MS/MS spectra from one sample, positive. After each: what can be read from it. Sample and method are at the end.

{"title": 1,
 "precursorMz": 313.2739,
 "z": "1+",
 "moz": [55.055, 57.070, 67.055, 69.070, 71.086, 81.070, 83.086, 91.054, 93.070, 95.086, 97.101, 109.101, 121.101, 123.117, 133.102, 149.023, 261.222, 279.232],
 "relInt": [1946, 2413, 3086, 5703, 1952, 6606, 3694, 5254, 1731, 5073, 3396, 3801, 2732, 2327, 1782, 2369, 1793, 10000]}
Small ions: 123.117 C9H15+, 109.101 C8H13+, 97.101 C7H13+, 95.086 C7H11+, 93.070 C7H9+, 91.054 C7H7+, 83.086 C6H11+, 81.070 C6H9+, 71.086 C5H11+, 69.070 C5H9+, 67.055 C5H7+, 57.070 C4H9+, 55.055 C4H7+. Possible markers: 91.054 (benzyl or tropylium). No confident formula. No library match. Retention time: 5.8 min.

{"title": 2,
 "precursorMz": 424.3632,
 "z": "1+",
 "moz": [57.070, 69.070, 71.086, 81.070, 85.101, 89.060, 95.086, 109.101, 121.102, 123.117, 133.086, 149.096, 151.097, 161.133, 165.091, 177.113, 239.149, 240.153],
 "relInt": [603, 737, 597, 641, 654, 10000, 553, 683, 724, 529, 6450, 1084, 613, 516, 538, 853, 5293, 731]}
Likely Laureth-5, CCCCCCCCCCCCOCCOCCOCCOCCOCCO or a close isomer (C22H46O6, [M+NH4]+). Retention time: 6.0 min.
Peak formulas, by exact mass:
- 57.070 C4H9+
- 69.070 C5H9+
- 71.086 C5H11+
- 81.070 C6H9+
- 85.101 C6H13+
- 95.086 C7H11+
- 109.101 C8H13+
- 121.102 C9H13+
- 123.117 C9H15+
- 149.096 C10H13O+
- 151.097 C6H15O4+
- 161.133 C12H17+
- 165.091 C10H13O2+
- 239.149 C10H23O6+
Structure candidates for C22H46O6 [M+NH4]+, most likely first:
- 47% Laureth-5, CCCCCCCCCCCCOCCOCCOCCOCCOCCO
- 17% CCCCCCCCCCC(C)OCCOCCOCCOCCOCCO
- 9% CCCCCCCCCC(CC)OCCOCCOCCOCCOCCO
- 4% CCCCCCCC(CCCC)OCCOCCOCCOCCOCCO
- 23% other

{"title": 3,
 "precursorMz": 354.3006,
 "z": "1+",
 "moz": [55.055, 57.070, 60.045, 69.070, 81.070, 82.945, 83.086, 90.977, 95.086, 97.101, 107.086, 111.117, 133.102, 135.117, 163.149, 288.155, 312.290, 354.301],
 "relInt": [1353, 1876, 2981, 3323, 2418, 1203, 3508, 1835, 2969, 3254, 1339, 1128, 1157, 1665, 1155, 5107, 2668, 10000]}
Ion C21H40NO3+, likely [M+H]+ of C21H39NO3; structure open. Retention time: 6.9 min.
Peak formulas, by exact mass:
- 55.055 C4H7+
- 57.070 C4H9+
- 60.045 C2H6NO+
- 69.070 C5H9+
- 81.070 C6H9+
- 83.086 C6H11+
- 95.086 C7H11+
- 97.101 C7H13+
- 107.086 C8H11+
- 111.117 C8H15+
- 133.102 C10H13+
- 135.117 C10H15+
- 163.149 C12H19+
- 312.290 C19H38NO2+ (loss of C2H2O)
- 354.301 C21H40NO3+ precursor
Structure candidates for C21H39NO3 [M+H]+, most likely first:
- 6% CCCCCCCCC1N=C(C)OC1CCCCCCCC(=O)OC
- 5% CCCCCCCCC1OC(C)=NC1CCCCCCCC(=O)OC
- 89% other

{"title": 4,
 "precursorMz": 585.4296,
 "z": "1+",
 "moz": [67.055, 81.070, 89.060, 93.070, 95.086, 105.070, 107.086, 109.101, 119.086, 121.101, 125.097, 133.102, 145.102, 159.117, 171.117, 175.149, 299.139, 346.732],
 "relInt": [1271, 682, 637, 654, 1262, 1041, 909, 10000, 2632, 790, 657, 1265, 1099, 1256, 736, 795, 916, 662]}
[M+H]+ of C40H56O3; a weak lead is Antheraxanthin, CC(C=CC=C(C)C=CC1=C(C)CC(O)CC1(C)C)=CC=CC=C(C)C=CC=C(C)C=CC12OC1(C)CC(O)CC2(C)C or something close to it. Likely class: Prenol lipids. Retention time: 7.1 min.
Peak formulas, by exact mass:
- 67.055 C5H7+
- 81.070 C6H9+
- 93.070 C7H9+
- 95.086 C7H11+
- 105.070 C8H9+
- 107.086 C8H11+
- 109.101 C8H13+
- 119.086 C9H11+
- 121.101 C9H13+
- 125.097 C8H13O+
- 133.102 C10H13+
- 145.102 C11H13+
- 159.117 C12H15+
- 171.117 C13H15+
- 175.149 C13H19+
Structure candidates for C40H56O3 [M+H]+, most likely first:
- 30% capsanthin, CC(C=CC=C(C)C=CC(=O)C1(C)CC(O)CC1(C)C)=CC=CC=C(C)C=CC=C(C)C=CC1=C(C)CC(O)CC1(C)C
- 26% Antheraxanthin, CC(C=CC=C(C)C=CC1=C(C)CC(O)CC1(C)C)=CC=CC=C(C)C=CC=C(C)C=CC12OC1(C)CC(O)CC2(C)C
- 6% CC(=O)CCCC(C)(C)C(=O)C=CC(C)=CC=CC(C)=CC=CC=C(C)C=CC=C(C)C=CC12OC1(C)CCCC2(C)C
- 38% other

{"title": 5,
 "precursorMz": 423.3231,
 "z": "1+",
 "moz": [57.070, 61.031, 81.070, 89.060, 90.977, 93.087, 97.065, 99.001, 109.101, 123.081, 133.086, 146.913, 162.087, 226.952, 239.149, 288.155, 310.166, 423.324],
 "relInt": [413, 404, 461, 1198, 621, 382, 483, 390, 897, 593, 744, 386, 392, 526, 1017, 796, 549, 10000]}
Composition C27H44NaO2+; not identified further. Another ion of the same compound would help confirm this. Retention time: 7.1 min.

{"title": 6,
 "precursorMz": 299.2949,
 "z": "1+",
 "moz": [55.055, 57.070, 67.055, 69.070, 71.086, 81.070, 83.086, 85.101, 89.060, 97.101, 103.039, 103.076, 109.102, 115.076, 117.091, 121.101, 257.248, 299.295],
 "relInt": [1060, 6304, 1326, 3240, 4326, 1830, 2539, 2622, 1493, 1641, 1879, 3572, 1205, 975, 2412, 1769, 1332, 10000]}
Ion C19H39O2+, likely [M+H]+ of C19H38O2; structure open. A better scan would help confirm this. Retention time: 8.0 min.
Peak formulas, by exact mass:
- 55.055 C4H7+
- 57.070 C4H9+
- 67.055 C5H7+
- 69.070 C5H9+
- 71.086 C5H11+
- 81.070 C6H9+
- 83.086 C6H11+
- 85.101 C6H13+
- 97.101 C7H13+
- 103.076 C5H11O2+
- 109.102 C8H13+
- 115.076 C6H11O2+
- 117.091 C6H13O2+
- 121.101 C9H13+
- 257.248 C16H33O2+ (loss of C3H6)
- 299.295 C19H39O2+ precursor

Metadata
Organism: Homo sapiens
Mass spectrometer: Q Exactive
Preparation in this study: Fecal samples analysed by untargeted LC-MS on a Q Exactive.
Clinical group: inflammatory bowel disease
Material: feces
Study: IBD Stool Samples Metabolomics
Repository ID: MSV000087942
